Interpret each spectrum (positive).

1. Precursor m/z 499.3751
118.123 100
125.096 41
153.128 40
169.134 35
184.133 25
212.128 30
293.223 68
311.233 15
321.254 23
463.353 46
Likely formula C27H50N2O6 ([M+H]+, ion C27H51N2O6+). Likely class: Carboxylic acids and derivatives. (p = 0.90). RT 467 s.
Assigned peaks: 118.123: C6H16NO+ | 125.096: C8H13O+ | 153.128: C10H17O+ | 169.134: C9H17N2O+ | 184.133: C10H18NO2+ | 212.128: C11H18NO3+ | 293.223: C17H29N2O2+ | 311.233: C17H31N2O3+ | 321.254: C19H33N2O2+ | 463.353: C27H47N2O4+ loss of 2 H2O

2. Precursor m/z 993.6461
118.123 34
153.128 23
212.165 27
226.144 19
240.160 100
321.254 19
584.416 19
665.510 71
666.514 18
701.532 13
Best ion formula, uncertain: C50H93N2O17+. (p = 0.57). RT 489 s.
Assigned peaks: 118.123: C6H16NO+ | 153.128: C10H17O+ | 212.165: C12H22NO2+ | 226.144: C12H20NO3+ | 240.160: C13H22NO3+ | 321.254: C19H33N2O2+ | 584.416: C32H58NO8+ | 665.510: C38H69N2O7+ | 701.532: C38H73N2O9+

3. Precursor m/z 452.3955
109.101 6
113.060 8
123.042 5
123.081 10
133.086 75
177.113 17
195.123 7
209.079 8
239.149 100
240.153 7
Likely formula C24H50O6 ([M+NH4]+, ion C24H54NO6+). Likely class: Organooxygen compounds. (p = 0.74). RT 469 s.
Assigned peaks: 109.101: C8H13+ | 113.060: C6H9O2+ | 123.081: C8H11O+ | 195.123: C8H19O5+ | 239.149: C10H23O6+
Candidates for C24H50O6 [M+NH4]+, with the chance of each: CCCCCCCCCCCCCCOCCOCCOCCOCCOCCO 30% | CCCCCCCCCCCCC(C)OCCOCCOCCOCCOCCO (in silico) 5% | not listed 65%

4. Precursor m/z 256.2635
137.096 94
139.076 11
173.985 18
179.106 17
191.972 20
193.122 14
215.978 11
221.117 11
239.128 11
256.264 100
Best ion formula, uncertain: C16H34NO+. May be an in-source fragment. RT 491 s.

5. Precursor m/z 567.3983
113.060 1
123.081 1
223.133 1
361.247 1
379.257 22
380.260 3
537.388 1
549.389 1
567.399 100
Best ion formula, uncertain: C29H56N2NaO7+. (p = 0.57). RT 465 s.
Assigned peaks: 123.081: C8H11O+ | 223.133: C13H19O3+ | 379.257: C19H36N2NaO4+ | 549.389: C29H54N2NaO6+ loss of H2O | 567.399: C29H56N2NaO7+ precursor
Candidates for C29H56N2O7 [M+Na]+, with the chance of each: CC(C)CCCCC(O)CC(=O)OC(CCCCC(C)C)CC(=O)NC(CO)C(=O)NC(CO)CC(C)C (in silico) 14% | not listed 86%

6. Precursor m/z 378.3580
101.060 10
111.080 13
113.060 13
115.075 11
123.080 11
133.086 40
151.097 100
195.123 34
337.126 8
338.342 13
[M+NH4]+ of C21H44O4; a weak lead is 2-[2-(2-pentadecoxyethoxy)ethoxy]ethanol, CCCCCCCCCCCCCCCOCCOCCOCCO or something close to it. (p = 0.54). RT 485 s.
Assigned peaks: 101.060: C5H9O2+ | 111.080: C7H11O+ | 113.060: C6H9O2+ | 115.075: C6H11O2+ | 123.080: C8H11O+ | 151.097: C6H15O4+
Candidates for C21H44O4 [M+NH4]+, with the chance of each: 2-[2-(2-pentadecoxyethoxy)ethoxy]ethanol, CCCCCCCCCCCCCCCOCCOCCOCCO 54% | not listed 46%

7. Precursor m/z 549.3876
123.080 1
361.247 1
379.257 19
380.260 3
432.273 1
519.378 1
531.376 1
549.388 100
Best ion formula, uncertain: C29H54N2NaO6+. Likely class: Carboxylic acids and derivatives. (p = 0.62). RT 493 s.
Assigned peaks: 361.247: C19H34N2NaO3+ | 379.257: C19H36N2NaO4+ | 519.378: C28H52N2NaO5+ loss of CH2O | 531.376: C29H52N2NaO5+ loss of H2O | 549.388: C29H54N2NaO6+ precursor

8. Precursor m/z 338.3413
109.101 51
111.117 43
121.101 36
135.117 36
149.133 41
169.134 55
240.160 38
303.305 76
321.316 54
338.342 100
Tentatively the lipid FA 22:1 amide (C22H43NO, [M+H]+). (p = 0.61). RT 491 s.
Assigned peaks: 109.101: C8H13+ | 111.117: C8H15+ | 121.101: C9H13+ | 135.117: C10H15+ | 149.133: C11H17+ | 303.305: C22H39+ loss of H2O + NH3 | 321.316: C22H41O+ loss of NH3 | 338.342: C22H44NO+ precursor

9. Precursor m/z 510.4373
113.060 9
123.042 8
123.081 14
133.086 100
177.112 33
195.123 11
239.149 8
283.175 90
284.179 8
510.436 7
Likely formula C27H56O7 ([M+NH4]+, ion C27H60NO7+). (p = 0.89). RT 483 s.
Assigned peaks: 113.060: C6H9O2+ | 123.081: C8H11O+ | 195.123: C8H19O5+ | 239.149: C10H23O6+ | 283.175: C12H27O7+ | 510.436: C27H60NO7+ precursor
Candidates for C27H56O7 [M+NH4]+, with the chance of each: CCCCCCCCCCCCCCCOCCOCCOCCOCCOCCOCCO 33% | CCCCCCCCCCCCCC(C)OCCOCCOCCOCCOCCOCCO (in silico) 6% | not listed 61%

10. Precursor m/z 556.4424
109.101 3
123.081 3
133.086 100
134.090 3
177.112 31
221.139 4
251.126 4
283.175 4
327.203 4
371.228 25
[M+NH4]+ of C28H58O9; a weak lead is Octaethylene glycol monododecyl ether, CCCCCCCCCCCCOCCOCCOCCOCCOCCOCCOCCOCCO or something close to it. Likely class: Organooxygen compounds. (p = 0.67). RT 466 s.
Assigned peaks: 133.086: C6H13O3+ | 177.112: C8H17O4+ | 221.139: C10H21O5+ | 327.203: C14H31O8+ | 371.228: C16H35O9+
Candidates for C28H58O9 [M+NH4]+, with the chance of each: Octaethylene glycol monododecyl ether, CCCCCCCCCCCCOCCOCCOCCOCCOCCOCCOCCOCCO 67% | not listed 33%

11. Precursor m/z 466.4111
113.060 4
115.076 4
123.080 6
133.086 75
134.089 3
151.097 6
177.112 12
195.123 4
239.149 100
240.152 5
Best ion formula, uncertain: C25H56NO6+. (p = 0.57). RT 483 s.
Assigned peaks: 115.076: C6H11O2+ | 123.080: C8H11O+ | 151.097: C6H15O4+ | 195.123: C8H19O5+ | 239.149: C10H23O6+
Candidates for C25H52O6 [M+NH4]+, with the chance of each: CCCCCCCCCCCCCCCOCCOCCOCCOCCOCCO 22% | CCCCCCCCCCCCCC(C)OCCOCCOCCOCCOCCO (in silico) 3% | not listed 75%

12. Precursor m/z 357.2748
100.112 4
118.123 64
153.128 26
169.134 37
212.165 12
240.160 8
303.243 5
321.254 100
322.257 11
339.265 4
Tentatively CCCCCCCC=CC(=O)NC(CO)C(=O)NC(CO)CC(C)C (C19H36N2O4, [M+H]+). Likely class: Carboxylic acids and derivatives. (p = 0.63). RT 371 s.
Assigned peaks: 118.123: C6H16NO+ | 153.128: C10H17O+ | 169.134: C9H17N2O+ | 212.165: C12H22NO2+ | 240.160: C13H22NO3+ | 303.243: C19H31N2O+ loss of 3 H2O | 321.254: C19H33N2O2+ loss of 2 H2O | 339.265: C19H35N2O3+ loss of H2O
Candidates for C19H36N2O4 [M+H]+, with the chance of each: CCCCCCCC=CC(=O)NC(CO)C(=O)NC(CO)CC(C)C 63% | not listed 37%

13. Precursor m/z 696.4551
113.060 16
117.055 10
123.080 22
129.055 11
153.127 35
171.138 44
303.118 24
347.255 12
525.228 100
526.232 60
Composition C34H66NO13+; not identified further. RT 446 s.

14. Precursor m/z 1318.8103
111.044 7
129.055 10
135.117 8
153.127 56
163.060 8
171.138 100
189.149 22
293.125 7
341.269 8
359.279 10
Best ion formula, uncertain: C64H120NO26+. (p = 0.58). RT 446 s.
Assigned peaks: 111.044: C6H7O2+ | 129.055: C6H9O3+ | 135.117: C10H15+ | 153.127: C10H17O+ | 163.060: C6H11O5+ | 171.138: C10H19O2+ | 189.149: C10H21O3+ | 341.269: C20H37O4+ | 359.279: C20H39O5+

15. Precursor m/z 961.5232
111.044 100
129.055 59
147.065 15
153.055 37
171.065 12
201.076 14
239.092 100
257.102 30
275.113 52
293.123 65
Likely formula C22H40O11 ([2M+H]+, ion C44H81O22+). This ion alone may not settle the call. (p = 0.79). RT 285 s.
Assigned peaks: 111.044: C6H7O2+ | 129.055: C6H9O3+ | 147.065: C6H11O4+ | 153.055: C8H9O3+ | 171.065: C8H11O4+ | 201.076: C9H13O5+ | 239.092: C12H15O5+ | 257.102: C12H17O6+ | 275.113: C12H19O7+ | 293.123: C12H21O8+

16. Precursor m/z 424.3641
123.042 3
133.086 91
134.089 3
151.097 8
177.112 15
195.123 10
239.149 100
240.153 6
Likely Laureth-5, CCCCCCCCCCCCOCCOCCOCCOCCOCCO or a close isomer (C22H46O6, [M+NH4]+). Likely class: Organooxygen compounds. (p = 0.79). RT 469 s.
Assigned peaks: 151.097: C6H15O4+ | 195.123: C8H19O5+ | 239.149: C10H23O6+
Candidates for C22H46O6 [M+NH4]+, with the chance of each: Laureth-5, CCCCCCCCCCCCOCCOCCOCCOCCOCCO 44% | CCCCCCCCCCC(C)OCCOCCOCCOCCOCCO 17% | CCCCCCCCCC(CC)OCCOCCOCCOCCOCCO 4% | CCCCCCCC(CCCC)OCCOCCOCCOCCOCCO 3% | not listed 32%

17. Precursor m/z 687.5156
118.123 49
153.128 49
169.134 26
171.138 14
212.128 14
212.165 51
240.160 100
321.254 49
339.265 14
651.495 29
Likely formula C37H70N2O9 ([M+H]+, ion C37H71N2O9+). (p = 0.82). RT 477 s.
Assigned peaks: 118.123: C6H16NO+ | 153.128: C10H17O+ | 169.134: C9H17N2O+ | 171.138: C10H19O2+ | 212.128: C11H18NO3+ | 212.165: C12H22NO2+ | 240.160: C13H22NO3+ | 321.254: C19H33N2O2+ | 339.265: C19H35N2O3+ | 651.495: C37H67N2O7+ loss of 2 H2O

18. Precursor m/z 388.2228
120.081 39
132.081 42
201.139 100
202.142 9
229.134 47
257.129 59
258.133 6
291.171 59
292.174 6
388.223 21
Likely formula C21H29N3O4 ([M+H]+, ion C21H30N3O4+). Likely class: Carboxylic acids and derivatives. (p = 0.87). RT 201 s.
Assigned peaks: 120.081: C8H10N+ | 132.081: C9H10N+ | 201.139: C13H17N2+ | 229.134: C14H17N2O+ | 257.129: C15H17N2O2+ | 291.171: C16H23N2O3+ loss of C5H7NO | 388.223: C21H30N3O4+ precursor

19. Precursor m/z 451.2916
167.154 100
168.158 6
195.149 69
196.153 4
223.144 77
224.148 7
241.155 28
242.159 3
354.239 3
Best ion formula, uncertain: C23H39N4O5+. (p = 0.73). RT 208 s.
Assigned peaks: 167.154: C10H19N2+ | 195.149: C11H19N2O+ | 223.144: C12H19N2O2+ | 241.155: C12H21N2O3+

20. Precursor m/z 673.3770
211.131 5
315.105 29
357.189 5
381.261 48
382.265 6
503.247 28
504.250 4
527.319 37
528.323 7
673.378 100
[M+Na]+ of C32H58O13; a weak lead is Rha-Rha-C10-C10, CCCCCCCC(CC(=O)O)OC(=O)CC(CCCCCCC)OC1OC(C)C(O)C(O)C1OC1OC(C)C(O)C(O)C1O or something close to it. Likely class: Fatty Acyls. (p = 0.67). RT 445 s.
Assigned peaks: 211.131: C10H20NaO3+ | 315.105: C12H20NaO8+ | 357.189: C16H30NaO7+ | 381.261: C20H38NaO5+ | 503.247: C22H40NaO11+ | 527.319: C26H48NaO9+ | 673.378: C32H58NaO13+ precursor
Candidates for C32H58O13 [M+Na]+, with the chance of each: Rha-Rha-C10-C10, CCCCCCCC(CC(=O)O)OC(=O)CC(CCCCCCC)OC1OC(C)C(O)C(O)C1OC1OC(C)C(O)C(O)C1O 67% | CCCCCCCC(CC(=O)O)OC(=O)CC(CCCCCCC)OC1OC(C)C(O)C(OC2OC(C)C(O)C(O)C2O)C1O 6% | CCCCCCCC(CC(=O)O)OC(=O)CC(CCCCCCC)OC1(OC2OC(C)C(O)C(O)C2O)COC(C)C(O)C1O 5% | CCCCCC(C)C(CC(=O)O)OC(=O)CC(OC1OC(C)C(O)C(O)C1OC1OC(C)C(O)C(O)C1O)C(C)CCCCC 4% | not listed 18%

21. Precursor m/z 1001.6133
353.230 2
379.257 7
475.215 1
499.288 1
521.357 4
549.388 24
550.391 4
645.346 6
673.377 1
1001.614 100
Best ion formula, uncertain: C49H90N2NaO17+. RT 477 s.

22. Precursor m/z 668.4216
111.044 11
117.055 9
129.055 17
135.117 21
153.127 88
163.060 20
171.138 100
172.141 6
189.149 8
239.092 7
[M+NH4]+ of C32H58O13; a weak lead is Rha-Rha-C10-C10, CCCCCCCC(CC(=O)O)OC(=O)CC(CCCCCCC)OC1OC(C)C(O)C(O)C1OC1OC(C)C(O)C(O)C1O or something close to it. (p = 0.52). RT 445 s.
Assigned peaks: 111.044: C6H7O2+ | 117.055: C5H9O3+ | 129.055: C6H9O3+ | 135.117: C10H15+ | 153.127: C10H17O+ | 163.060: C6H11O5+ | 171.138: C10H19O2+ | 189.149: C10H21O3+ | 239.092: C12H15O5+
Candidates for C32H58O13 [M+NH4]+, with the chance of each: Rha-Rha-C10-C10, CCCCCCCC(CC(=O)O)OC(=O)CC(CCCCCCC)OC1OC(C)C(O)C(O)C1OC1OC(C)C(O)C(O)C1O 35% | CCCCCCCC(CC(=O)O)OC(=O)CC(CCCCCCC)OC1OC(C)C(O)C(OC2OC(C)C(O)C(O)C2O)C1O 9% | not listed 56%

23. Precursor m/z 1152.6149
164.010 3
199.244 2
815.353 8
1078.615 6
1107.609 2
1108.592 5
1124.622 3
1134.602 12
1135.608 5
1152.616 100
Best ion formula, uncertain: C52H86N11O18+. (p = 0.68). RT 384 s.
Assigned peaks: 815.353: C32H51N10O15+ | 1078.615: C50H84N11O15+ loss of C2H2O3 | 1108.592: C50H82N11O17+ loss of C2H4O | 1124.622: C51H86N11O17+ loss of CO | 1134.602: C52H84N11O17+ loss of H2O | 1152.616: C52H86N11O18+ precursor

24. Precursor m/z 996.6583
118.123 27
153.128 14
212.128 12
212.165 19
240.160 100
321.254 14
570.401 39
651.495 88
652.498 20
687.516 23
Best ion formula, uncertain: C49H94N3O17+. This ion alone may not settle the call. (p = 0.85). RT 477 s.
Assigned peaks: 118.123: C6H16NO+ | 153.128: C10H17O+ | 212.128: C11H18NO3+ | 212.165: C12H22NO2+ | 240.160: C13H22NO3+ | 321.254: C19H33N2O2+ | 570.401: C31H56NO8+ | 651.495: C37H67N2O7+ | 687.516: C37H71N2O9+

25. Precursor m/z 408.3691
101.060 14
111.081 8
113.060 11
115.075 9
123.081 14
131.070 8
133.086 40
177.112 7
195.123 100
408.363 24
[M+NH4]+ of C22H46O5; a weak lead is 2-[2-[2-(2-tetradecoxyethoxy)ethoxy]ethoxy]ethanol, CCCCCCCCCCCCCCOCCOCCOCCOCCO or something close to it. (p = 0.68). RT 469 s.
Assigned peaks: 101.060: C5H9O2+ | 111.081: C7H11O+ | 113.060: C6H9O2+ | 115.075: C6H11O2+ | 123.081: C8H11O+ | 131.070: C6H11O3+ | 195.123: C8H19O5+
Candidates for C22H46O5 [M+NH4]+, with the chance of each: 2-[2-[2-(2-tetradecoxyethoxy)ethoxy]ethoxy]ethanol, CCCCCCCCCCCCCCOCCOCCOCCOCCO 68% | not listed 32%

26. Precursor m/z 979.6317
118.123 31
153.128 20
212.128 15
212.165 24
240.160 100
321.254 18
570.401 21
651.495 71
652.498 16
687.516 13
Likely formula C49H90N2O17 ([M+H]+, ion C49H91N2O17+). (p = 0.85). RT 477 s.
Assigned peaks: 118.123: C6H16NO+ | 153.128: C10H17O+ | 212.128: C11H18NO3+ | 212.165: C12H22NO2+ | 240.160: C13H22NO3+ | 321.254: C19H33N2O2+ | 570.401: C31H56NO8+ | 651.495: C37H67N2O7+ | 687.516: C37H71N2O9+

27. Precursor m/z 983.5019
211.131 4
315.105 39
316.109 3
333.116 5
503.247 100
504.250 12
Best ion formula, uncertain: C44H80NaO22+. Likely class: Fatty Acyls. (p = 0.85). RT 284 s.
Assigned peaks: 315.105: C12H20NaO8+ | 333.116: C12H22NaO9+ | 503.247: C22H40NaO11+

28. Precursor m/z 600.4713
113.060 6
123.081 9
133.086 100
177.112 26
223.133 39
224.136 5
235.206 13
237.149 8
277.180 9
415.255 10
Low-mass fragments fit 133.086 C6H13O3+, 123.081 C8H11O+, 113.060 C6H9O2+. Possible markers: 133.086 (polyethylene glycol unit). No formula scored well. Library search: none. RT 466 s.

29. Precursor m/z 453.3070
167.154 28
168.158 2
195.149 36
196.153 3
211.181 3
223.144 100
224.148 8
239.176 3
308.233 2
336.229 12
Likely formula C23H40N4O5 ([M+H]+, ion C23H41N4O5+). (p = 0.73). RT 198 s.
Assigned peaks: 167.154: C10H19N2+ | 195.149: C11H19N2O+ | 223.144: C12H19N2O2+ | 336.229: C18H30N3O3+

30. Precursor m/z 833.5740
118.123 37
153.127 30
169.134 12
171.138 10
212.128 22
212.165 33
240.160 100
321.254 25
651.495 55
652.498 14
Likely formula C43H80N2O13 ([M+H]+, ion C43H81N2O13+). (p = 0.87). RT 493 s.
Assigned peaks: 118.123: C6H16NO+ | 153.127: C10H17O+ | 169.134: C9H17N2O+ | 171.138: C10H19O2+ | 212.128: C11H18NO3+ | 212.165: C12H22NO2+ | 240.160: C13H22NO3+ | 321.254: C19H33N2O2+ | 651.495: C37H67N2O7+

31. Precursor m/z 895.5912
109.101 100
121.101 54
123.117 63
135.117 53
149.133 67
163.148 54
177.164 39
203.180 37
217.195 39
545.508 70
Low-mass fragments fit 163.148 C12H19+, 149.133 C11H17+, 135.117 C10H15+, 123.117 C9H15+, 121.101 C9H13+, 109.101 C8H13+. No formula scored well. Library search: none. RT 362 s.

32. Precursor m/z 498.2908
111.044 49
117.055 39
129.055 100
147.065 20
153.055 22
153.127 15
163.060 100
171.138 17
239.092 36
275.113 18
[M+NH4]+ of C22H40O11; a weak lead is CCCCCCCC(CC(=O)O)OC1OC(C)C(O)C(O)C1OC1OC(C)C(O)C(O)C1O or something close to it. (p = 0.51). RT 287 s.
Assigned peaks: 111.044: C6H7O2+ | 117.055: C5H9O3+ | 129.055: C6H9O3+ | 147.065: C6H11O4+ | 153.055: C8H9O3+ | 153.127: C10H17O+ | 163.060: C6H11O5+ | 171.138: C10H19O2+ | 239.092: C12H15O5+
Candidates for C22H40O11 [M+NH4]+, with the chance of each: CCCCCCCC(CC(=O)O)OC1OC(C)C(O)C(O)C1OC1OC(C)C(O)C(O)C1O 27% | not listed 73%

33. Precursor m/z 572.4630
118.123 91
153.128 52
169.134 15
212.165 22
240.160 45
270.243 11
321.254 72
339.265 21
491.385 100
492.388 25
Best ion formula, uncertain: C31H62N3O6+. (p = 0.75). RT 489 s.
Assigned peaks: 118.123: C6H16NO+ | 153.128: C10H17O+ | 169.134: C9H17N2O+ | 212.165: C12H22NO2+ | 240.160: C13H22NO3+ | 270.243: C16H32NO2+ | 339.265: C19H35N2O3+ | 491.385: C29H51N2O4+ loss of C2H11NO2

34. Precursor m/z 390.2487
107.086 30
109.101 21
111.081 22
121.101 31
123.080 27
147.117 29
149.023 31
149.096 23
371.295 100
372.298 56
Likely formula C19H32O7 ([M+NH4]+, ion C19H36NO7+). A better scan would help confirm this. (p = 0.75). RT 413 s.
Assigned peaks: 107.086: C8H11+ | 109.101: C8H13+ | 111.081: C7H11O+ | 121.101: C9H13+ | 123.080: C8H11O+ | 147.117: C11H15+ | 149.023: C8H5O3+ | 149.096: C10H13O+

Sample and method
Source: Variovorax sp. YR750
Acquired on: Q Exactive
Strain: Variovorax sp. YR750
Medium: R2A
Method: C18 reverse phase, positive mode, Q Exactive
Material: culture supernatant
Extract: methanol-water (1:1)
Data set: Populus trees 153 microbial isolates
Tags: Populus tree, Plant-microbiome
Accession: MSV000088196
